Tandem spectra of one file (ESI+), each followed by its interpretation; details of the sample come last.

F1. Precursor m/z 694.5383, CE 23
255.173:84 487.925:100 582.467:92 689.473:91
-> Ion formula probably C37H77NO8P+. Much of the strong signal is not assigned to this ion. RT = 1378 s

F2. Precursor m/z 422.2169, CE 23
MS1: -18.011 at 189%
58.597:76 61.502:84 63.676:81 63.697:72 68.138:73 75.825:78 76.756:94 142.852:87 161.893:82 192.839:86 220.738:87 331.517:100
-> Ion formula probably C22H32NO7+. Another ion of the same compound would help confirm this. Much of the strong signal is not assigned to this ion. RT = 1379 s

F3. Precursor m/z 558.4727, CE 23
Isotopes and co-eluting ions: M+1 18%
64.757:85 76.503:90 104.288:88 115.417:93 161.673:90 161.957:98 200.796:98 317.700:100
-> Ion formula probably C32H64NO6+. This scan alone may not settle the call. Much of the strong signal is not assigned to this ion. RT = 1380 s

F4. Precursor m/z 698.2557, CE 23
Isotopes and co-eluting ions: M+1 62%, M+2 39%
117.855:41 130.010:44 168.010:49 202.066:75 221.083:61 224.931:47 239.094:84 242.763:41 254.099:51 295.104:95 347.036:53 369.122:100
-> Likely siloxane background ion. This scan alone may not settle the call. RT = 1381 s

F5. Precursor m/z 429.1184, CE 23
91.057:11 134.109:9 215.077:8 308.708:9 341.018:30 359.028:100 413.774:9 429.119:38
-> Likely siloxane background ion. The spectrum may be mixed. RT = 1382 s

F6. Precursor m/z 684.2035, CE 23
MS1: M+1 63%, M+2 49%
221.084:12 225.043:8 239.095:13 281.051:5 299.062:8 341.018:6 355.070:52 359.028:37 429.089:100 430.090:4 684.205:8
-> Likely siloxane background ion. RT = 1382 s

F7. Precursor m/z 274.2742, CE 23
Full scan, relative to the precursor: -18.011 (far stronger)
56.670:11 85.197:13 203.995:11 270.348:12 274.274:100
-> Ion formula probably C16H36NO2+. This scan alone may not settle the call. RT = 1383 s

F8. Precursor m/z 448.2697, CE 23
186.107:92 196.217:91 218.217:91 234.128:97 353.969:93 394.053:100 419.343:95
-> Ion formula probably C25H38NO6+. This scan alone may not settle the call. Much of the strong signal is not assigned to this ion. The spectrum may be mixed. RT = 1384 s

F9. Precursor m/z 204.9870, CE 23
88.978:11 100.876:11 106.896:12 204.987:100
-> Likely inorganic or metal-containing ion. This scan alone may not settle the call. RT = 1384 s

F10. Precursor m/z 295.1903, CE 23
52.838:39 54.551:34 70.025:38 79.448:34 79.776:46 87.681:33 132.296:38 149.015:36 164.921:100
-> Ion formula probably C17H27O4+. Another ion of the same compound would help confirm this. Much of the strong signal is not assigned to this ion. The spectrum may be mixed. RT = 1384 s

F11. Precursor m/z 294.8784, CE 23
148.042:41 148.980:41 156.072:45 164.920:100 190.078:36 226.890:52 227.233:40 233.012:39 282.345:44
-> Likely inorganic or metal-containing ion. This scan alone may not settle the call. The spectrum may be mixed. RT = 1385 s

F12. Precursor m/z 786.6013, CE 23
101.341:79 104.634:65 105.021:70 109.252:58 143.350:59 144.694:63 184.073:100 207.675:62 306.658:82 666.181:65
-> Ion formula probably C44H85NO8P+. Much of the strong signal is not assigned to this ion. RT = 1385 s

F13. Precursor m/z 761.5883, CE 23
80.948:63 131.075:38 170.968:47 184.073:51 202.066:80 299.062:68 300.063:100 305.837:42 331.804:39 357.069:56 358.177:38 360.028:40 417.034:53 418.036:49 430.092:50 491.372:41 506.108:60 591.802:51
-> Ion formula probably C42H83NO8P+. The selected precursor is its M+1 isotope peak. RT = 1385 s

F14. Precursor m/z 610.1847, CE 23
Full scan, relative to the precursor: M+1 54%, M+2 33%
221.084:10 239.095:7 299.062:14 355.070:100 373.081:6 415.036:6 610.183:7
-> Likely siloxane background ion. RT = 1386 s

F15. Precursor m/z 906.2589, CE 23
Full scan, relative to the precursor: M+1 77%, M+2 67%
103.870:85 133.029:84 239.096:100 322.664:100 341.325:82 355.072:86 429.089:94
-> Likely siloxane background ion. This scan alone may not settle the call. RT = 1387 s

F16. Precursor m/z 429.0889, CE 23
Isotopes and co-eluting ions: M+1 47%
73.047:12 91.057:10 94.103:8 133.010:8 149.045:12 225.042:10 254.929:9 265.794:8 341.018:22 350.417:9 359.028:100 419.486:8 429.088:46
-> Likely siloxane background ion. RT = 1388 s

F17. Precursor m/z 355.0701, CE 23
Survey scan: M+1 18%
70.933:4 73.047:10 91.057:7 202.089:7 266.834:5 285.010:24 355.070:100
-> Likely siloxane background ion. RT = 1388 s

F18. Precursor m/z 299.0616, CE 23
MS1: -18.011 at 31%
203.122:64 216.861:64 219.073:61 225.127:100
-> Ion formula probably C20H12OP+. Possibly formed in the source. Much of the strong signal is not assigned to this ion. RT = 1390 s

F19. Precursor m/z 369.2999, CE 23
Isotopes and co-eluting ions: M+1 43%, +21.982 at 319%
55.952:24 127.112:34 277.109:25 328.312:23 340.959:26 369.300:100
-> Ion formula probably C22H41O4+. RT = 1390 s

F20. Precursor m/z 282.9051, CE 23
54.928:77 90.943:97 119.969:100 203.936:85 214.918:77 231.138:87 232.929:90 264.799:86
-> Likely inorganic or metal-containing ion. RT = 1391 s

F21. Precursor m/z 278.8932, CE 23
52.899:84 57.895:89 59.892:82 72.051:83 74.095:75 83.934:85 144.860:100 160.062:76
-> Likely inorganic or metal-containing ion. RT = 1392 s

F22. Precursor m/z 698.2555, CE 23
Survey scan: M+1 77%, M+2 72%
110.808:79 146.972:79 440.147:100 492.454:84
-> Likely siloxane background ion. This scan alone may not settle the call. RT = 1392 s

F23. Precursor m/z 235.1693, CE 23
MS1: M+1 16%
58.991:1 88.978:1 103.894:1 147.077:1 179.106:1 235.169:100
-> Ion formula probably C15H23O2+. RT = 1393 s

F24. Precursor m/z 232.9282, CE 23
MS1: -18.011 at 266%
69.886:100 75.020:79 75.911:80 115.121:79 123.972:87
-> Likely inorganic or metal-containing ion. RT = 1393 s

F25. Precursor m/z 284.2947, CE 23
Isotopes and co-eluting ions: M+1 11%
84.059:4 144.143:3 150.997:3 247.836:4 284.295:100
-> Ion formula probably C18H38NO+. RT = 1394 s

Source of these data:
Sample origin: Homo sapiens
MS platform: Thermo Orbitrap Exploris 240
Preparation in this study: Cells washed with PBS, scraped in cold 50% methanol, lipids extracted twice with chloroform, dried, resuspended in methanol:chloroform:isopropanol 1:1:1; reverse-phase C18 UHPLC, Orbitrap Exploris 240, positive mode, full scan with dd-MS2.
Sample: treatment: HCMV infection (TB40/E-GFP); strain: HFF-hTERT fibroblasts; time: 24 hours post infection; material: cultured fibroblast cells; chromatography: Reversed phase; Phenomenex Kinetex C18 (100 x 2.1mm,2.6um)
Project: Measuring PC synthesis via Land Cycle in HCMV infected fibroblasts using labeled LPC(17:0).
